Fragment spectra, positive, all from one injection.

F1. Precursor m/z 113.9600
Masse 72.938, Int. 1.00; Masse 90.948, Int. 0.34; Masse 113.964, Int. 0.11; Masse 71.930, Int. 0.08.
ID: Reads as inorganic or metal-containing ion. Elutes at 9.0 min.

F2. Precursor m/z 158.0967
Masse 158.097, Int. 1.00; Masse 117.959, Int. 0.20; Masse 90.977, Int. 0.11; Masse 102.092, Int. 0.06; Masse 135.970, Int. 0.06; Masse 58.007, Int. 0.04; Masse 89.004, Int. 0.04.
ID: Reads as inorganic or metal-containing ion. This scan alone may not settle the call. Elutes at 9.0 min.

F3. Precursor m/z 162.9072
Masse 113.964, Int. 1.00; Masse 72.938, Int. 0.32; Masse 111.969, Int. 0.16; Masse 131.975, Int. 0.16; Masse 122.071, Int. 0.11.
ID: Reads as inorganic or metal-containing ion. Elutes at 9.0 min.

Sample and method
Sample origin: Mus musculus
Mass spectrometer: Q Exactive
Preparation in this study: Fecal pellets extracted in 50% methanol with bead homogenization, dried and resuspended in 50% methanol with sulfadimethoxine. Injected 5 uL on a C18 Kinetex column, water/acetonitrile with formic acid, Q Exactive positive mode DDA.
This injection: time: day 62; latitude and longitude as deposited: 40.10 N, 107.25 W; strain: C57BL/6N; setting: chronic disruption of rhythms; method: C18 reverse phase, positive mode, Q Exactive; treatment: heat-killed Mycobacterium vaccae immunization (vs vehicle); social defeat: SD; material: feces
Data set: ONR Primary - Stool
